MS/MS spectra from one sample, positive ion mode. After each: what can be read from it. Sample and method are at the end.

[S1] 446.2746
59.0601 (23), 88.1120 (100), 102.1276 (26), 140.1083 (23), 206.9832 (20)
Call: Best ion formula, uncertain: C22H40NO8+. This scan alone may not settle the call. Estimated probability 0.73. The spectrum may be mixed. Elutes at 15.7 min. CE 30.
Annotated peaks: 88.1120: C5H14N+; 102.1276: C6H16N+

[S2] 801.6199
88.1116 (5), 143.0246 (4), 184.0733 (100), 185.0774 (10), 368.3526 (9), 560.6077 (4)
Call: [M+H]+ of C45H86NO8P; a weak lead is CCCCCC=CCC=CCCCCCCCC(=O)OC(COC(=O)CCCCCCCCCCCCCCCCCCC)COP(=O)(O)OCCN(C)C or something close to it. Likely class: Glycerophospholipids. What was isolated is the M+1 isotope of that ion. Estimated probability 0.52. The spectrum may be mixed. Elutes at 15.6 min. CE 30.

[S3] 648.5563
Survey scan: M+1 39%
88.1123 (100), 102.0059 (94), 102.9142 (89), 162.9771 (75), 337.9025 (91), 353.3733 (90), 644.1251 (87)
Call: Best ion formula, uncertain: C40H74NO5+. This scan alone may not settle the call. Some main peaks are unassigned, so the spectrum may be mixed. Elutes at 15.7 min. CE 30.

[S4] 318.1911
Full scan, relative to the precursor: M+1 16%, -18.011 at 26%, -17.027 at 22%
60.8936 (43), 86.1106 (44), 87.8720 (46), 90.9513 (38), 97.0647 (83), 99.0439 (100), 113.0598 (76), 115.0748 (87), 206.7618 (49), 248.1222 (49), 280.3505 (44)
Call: Best ion formula, uncertain: C15H28NO6+. Estimated probability 0.63. Elutes at 15.6 min. CE 30.
Annotated peaks: 97.0647: C6H9O+; 99.0439: C5H7O2+; 113.0598: C6H9O2+; 115.0748: C6H11O2+

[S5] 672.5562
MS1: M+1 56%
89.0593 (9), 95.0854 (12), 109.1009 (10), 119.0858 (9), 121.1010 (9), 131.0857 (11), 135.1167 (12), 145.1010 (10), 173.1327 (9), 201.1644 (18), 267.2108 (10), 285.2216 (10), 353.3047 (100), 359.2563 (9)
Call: Best ion formula, uncertain: C42H74NO5+. Elutes at 15.7 min. CE 30.
Annotated peaks: 95.0854: C7H11+; 109.1009: C8H13+; 119.0858: C9H11+; 121.1010: C9H13+; 131.0857: C10H11+; 135.1167: C10H15+; 145.1010: C11H13+; 173.1327: C13H17+; 201.1644: C15H21+; 267.2108: C20H27+; 285.2216: C20H29O+; 353.3047: C22H41O3+

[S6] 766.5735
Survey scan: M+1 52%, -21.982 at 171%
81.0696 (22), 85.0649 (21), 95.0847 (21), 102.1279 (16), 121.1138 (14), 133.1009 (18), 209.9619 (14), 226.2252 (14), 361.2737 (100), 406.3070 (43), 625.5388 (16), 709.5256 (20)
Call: Best ion formula, uncertain: C44H81NO7P+. Likely class: Glycerophospholipids. Estimated probability 0.82. Elutes at 15.7 min. CE 30.
Annotated peaks: 81.0696: C6H9+; 85.0649: C5H9O+; 95.0847: C7H11+; 102.1279: C6H16N+; 133.1009: C10H13+; 361.2737: C23H37O3+; 406.3070: C21H45NO4P+

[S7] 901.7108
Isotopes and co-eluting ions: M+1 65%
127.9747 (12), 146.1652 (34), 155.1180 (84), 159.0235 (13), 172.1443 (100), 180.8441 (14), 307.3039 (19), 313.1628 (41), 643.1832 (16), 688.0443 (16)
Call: Fragments with one fitting formula: 172.1443 C8H18N3O+, 155.1180 C8H15N2O+, 146.1652 C7H20N3+. No confident formula. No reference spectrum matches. Elutes at 15.6 min. CE 30.

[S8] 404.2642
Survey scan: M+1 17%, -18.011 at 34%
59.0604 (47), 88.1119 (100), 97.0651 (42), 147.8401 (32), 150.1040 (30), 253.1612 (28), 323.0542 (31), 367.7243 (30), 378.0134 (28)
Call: Best ion formula, uncertain: C20H38NO7+. This scan alone may not settle the call. Some main peaks are unassigned, so the spectrum may be mixed. Elutes at 15.7 min. CE 30.

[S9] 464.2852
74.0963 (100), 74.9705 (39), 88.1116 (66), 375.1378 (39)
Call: Best ion formula, uncertain: C22H42NO9+. Another ion of the same compound would help confirm this. Estimated probability 0.59. The spectrum may be mixed. Elutes at 15.6 min. CE 30.
Annotated peaks: 74.0963: C4H12N+; 88.1116: C5H14N+

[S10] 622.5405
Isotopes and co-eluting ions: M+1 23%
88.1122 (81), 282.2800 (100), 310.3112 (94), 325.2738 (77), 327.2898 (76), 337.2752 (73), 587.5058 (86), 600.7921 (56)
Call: Composition C38H72NO5+; not identified further. Elutes at 15.7 min. CE 30.

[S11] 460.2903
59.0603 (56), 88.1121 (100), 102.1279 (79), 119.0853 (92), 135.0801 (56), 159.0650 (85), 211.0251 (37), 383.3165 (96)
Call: Best ion formula, uncertain: C23H42NO8+. This spectrum alone may not be enough to confirm it. Estimated probability 0.75. The spectrum may be mixed. Elutes at 15.7 min. CE 30.
Annotated peaks: 119.0853: C9H11+; 135.0801: C9H11O+; 159.0650: C7H11O4+

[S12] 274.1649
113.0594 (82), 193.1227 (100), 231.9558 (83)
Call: Best ion formula, uncertain: C13H24NO5+. This scan alone may not settle the call. Estimated probability 0.77. The spectrum may be mixed. Elutes at 15.7 min. CE 30.
Annotated peaks: 113.0594: C6H9O2+ (loss of C7H15NO3); 193.1227: C12H17O2+ (loss of CH7NO3)

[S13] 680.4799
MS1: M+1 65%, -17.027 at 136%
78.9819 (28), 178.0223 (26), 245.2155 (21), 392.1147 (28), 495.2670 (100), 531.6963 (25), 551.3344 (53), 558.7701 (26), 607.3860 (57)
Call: Best ion formula, uncertain: C42H67NO4P+. Elutes at 15.7 min. CE 30.

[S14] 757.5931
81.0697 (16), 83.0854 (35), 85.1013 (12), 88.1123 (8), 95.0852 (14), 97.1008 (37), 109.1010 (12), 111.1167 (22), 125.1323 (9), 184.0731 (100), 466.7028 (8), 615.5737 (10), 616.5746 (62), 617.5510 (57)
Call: Best ion formula, uncertain: C43H83NO7P+. What was isolated is the M+1 isotope of that ion. Estimated probability 0.70. Elutes at 15.7 min. CE 30.

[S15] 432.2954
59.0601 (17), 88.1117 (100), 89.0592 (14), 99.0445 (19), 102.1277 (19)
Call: Best ion formula, uncertain: C22H42NO7+. This scan alone may not settle the call. Estimated probability 0.71. The spectrum may be mixed. Elutes at 15.7 min. CE 30.
Annotated peaks: 88.1117: C5H14N+; 89.0592: C4H9O2+; 99.0445: C5H7O2+; 102.1277: C6H16N+

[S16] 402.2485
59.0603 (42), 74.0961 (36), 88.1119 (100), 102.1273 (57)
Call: Best ion formula, uncertain: C20H36NO7+. This scan alone may not settle the call. Estimated probability 0.71. The spectrum may be mixed. Elutes at 15.6 min. CE 30.
Annotated peaks: 74.0961: C4H12N+; 88.1119: C5H14N+; 102.1273: C6H16N+

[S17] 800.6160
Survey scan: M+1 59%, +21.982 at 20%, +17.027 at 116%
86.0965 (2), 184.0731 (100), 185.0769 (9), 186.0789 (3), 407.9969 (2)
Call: Best ion formula, uncertain: C45H87NO8P+. Likely class: Glycerophospholipids. Estimated probability 0.89. Elutes at 15.7 min. CE 30.
Annotated peaks: 184.0731: C5H15NO4P+

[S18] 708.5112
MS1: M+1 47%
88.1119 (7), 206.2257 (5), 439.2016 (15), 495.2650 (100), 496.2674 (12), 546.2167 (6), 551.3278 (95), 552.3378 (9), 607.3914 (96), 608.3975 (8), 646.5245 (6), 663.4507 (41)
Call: Fragments with one fitting formula: 88.1119 C5H14N+. Ranked ion formulas (unconfirmed): C44H71NO4P+ (score 0.43, explains 77%). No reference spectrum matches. Elutes at 15.6 min. CE 30.

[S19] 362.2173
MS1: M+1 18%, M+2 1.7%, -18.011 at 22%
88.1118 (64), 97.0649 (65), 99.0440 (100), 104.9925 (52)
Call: Best ion formula, uncertain: C17H32NO7+. Estimated probability 0.71. Elutes at 15.6 min. CE 30.
Annotated peaks: 97.0649: C6H9O+; 99.0440: C5H7O2+

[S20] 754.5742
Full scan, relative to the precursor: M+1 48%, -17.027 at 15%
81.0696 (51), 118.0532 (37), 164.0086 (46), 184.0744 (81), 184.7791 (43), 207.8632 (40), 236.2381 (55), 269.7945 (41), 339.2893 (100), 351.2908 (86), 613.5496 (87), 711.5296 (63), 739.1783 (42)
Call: Best ion formula, uncertain: C43H81NO7P+. Likely class: Glycerophospholipids. Estimated probability 0.73. Elutes at 15.7 min. CE 30.
Annotated peaks: 81.0696: C6H9+; 184.0744: C12H10NO+; 339.2893: C21H39O3+; 351.2908: C25H37N+•; 711.5296: C41H76O7P+ (loss of C2H5N)

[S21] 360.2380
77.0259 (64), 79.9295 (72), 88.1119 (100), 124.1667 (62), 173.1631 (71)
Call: Best ion formula, uncertain: C18H34NO6+. Another ion of the same compound would help confirm this. Some main peaks are unassigned, so the spectrum may be mixed. The spectrum may be mixed. Elutes at 15.7 min. CE 30.

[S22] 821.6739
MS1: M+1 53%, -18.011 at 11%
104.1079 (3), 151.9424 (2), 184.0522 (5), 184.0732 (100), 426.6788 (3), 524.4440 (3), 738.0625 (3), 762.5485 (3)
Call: Likely the lipid PC 37:0 (C45H90NO8P, [M+NH4]+). Estimated probability 0.75. Elutes at 15.7 min. CE 30.
Annotated peaks: 184.0732: C5H15NO4P+

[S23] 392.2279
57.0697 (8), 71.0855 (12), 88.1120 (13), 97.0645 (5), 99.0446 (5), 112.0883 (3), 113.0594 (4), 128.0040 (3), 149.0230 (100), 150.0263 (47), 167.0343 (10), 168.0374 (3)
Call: Best ion formula, uncertain: C18H34NO8+. This spectrum alone may not be enough to confirm it. Estimated probability 0.73. The spectrum may be mixed. Elutes at 15.7 min. CE 30.
Annotated peaks: 57.0697: C4H9+; 71.0855: C5H11+; 97.0645: C6H9O+; 99.0446: C5H7O2+; 113.0594: C6H9O2+; 149.0230: C8H5O3+; 167.0343: C8H7O4+

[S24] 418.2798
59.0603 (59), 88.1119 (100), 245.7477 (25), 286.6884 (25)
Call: Best ion formula, uncertain: C21H40NO7+. This scan alone may not settle the call. Some main peaks are unassigned, so the spectrum may be mixed. The spectrum may be mixed. Elutes at 15.7 min. CE 30.

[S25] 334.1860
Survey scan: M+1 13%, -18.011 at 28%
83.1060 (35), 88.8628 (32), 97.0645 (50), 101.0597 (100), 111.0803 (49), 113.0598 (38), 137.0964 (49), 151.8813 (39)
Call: Best ion formula, uncertain: C15H28NO7+. Estimated probability 0.65. Elutes at 15.7 min. CE 30.
Annotated peaks: 97.0645: C6H9O+; 101.0597: C5H9O2+; 111.0803: C7H11O+; 113.0598: C6H9O2+; 137.0964: C9H13O+ (loss of C6H15NO6)

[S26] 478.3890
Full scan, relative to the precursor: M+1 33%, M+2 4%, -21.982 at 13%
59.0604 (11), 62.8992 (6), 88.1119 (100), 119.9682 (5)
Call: Best ion formula, uncertain: C29H52NO4+. Likely class: Steroids and steroid derivatives. Estimated probability 0.80. Elutes at 15.6 min. CE 30.
Annotated peaks: 88.1119: C5H14N+

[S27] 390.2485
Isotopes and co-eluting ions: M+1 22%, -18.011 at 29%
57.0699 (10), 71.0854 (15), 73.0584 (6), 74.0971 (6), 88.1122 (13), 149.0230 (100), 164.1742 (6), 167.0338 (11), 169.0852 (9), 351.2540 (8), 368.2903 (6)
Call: Best ion formula, uncertain: C19H36NO7+. Another ion of the same compound would help confirm this. Estimated probability 0.72. Elutes at 15.7 min. CE 30.
Annotated peaks: 57.0699: C4H9+; 71.0854: C5H11+; 74.0971: C4H12N+; 88.1122: C5H14N+; 149.0230: C8H5O3+; 167.0338: C8H7O4+; 169.0852: C9H13O3+

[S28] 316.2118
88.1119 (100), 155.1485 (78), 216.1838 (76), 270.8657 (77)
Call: Best ion formula, uncertain: C16H30NO5+. This scan alone may not settle the call. Some main peaks are unassigned, so the spectrum may be mixed. The spectrum may be mixed. Elutes at 15.7 min. CE 30.

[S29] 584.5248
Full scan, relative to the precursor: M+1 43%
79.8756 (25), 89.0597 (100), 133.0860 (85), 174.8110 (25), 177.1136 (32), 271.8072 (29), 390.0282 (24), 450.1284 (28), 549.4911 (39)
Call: Best ion formula, uncertain: C35H70NO5+. Likely class: Glycerolipids. This scan alone may not settle the call. Estimated probability 0.84. Elutes at 15.7 min. CE 30.

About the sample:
Source: Caenorhabditis elegans
Acquired on: Thermo Orbitrap ID-X Tribrid
Study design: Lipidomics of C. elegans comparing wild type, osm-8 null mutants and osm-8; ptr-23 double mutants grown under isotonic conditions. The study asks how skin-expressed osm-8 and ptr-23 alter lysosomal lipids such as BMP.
Sample metadata: method: positive mode lipidomics, C18; material: whole worms (day 1 adults); genotype: osm-8(dr170) ptr-23(dr180) double mutant; medium: NGM plates with OP50, 51 mM NaCl; time: day 1 adult
Study: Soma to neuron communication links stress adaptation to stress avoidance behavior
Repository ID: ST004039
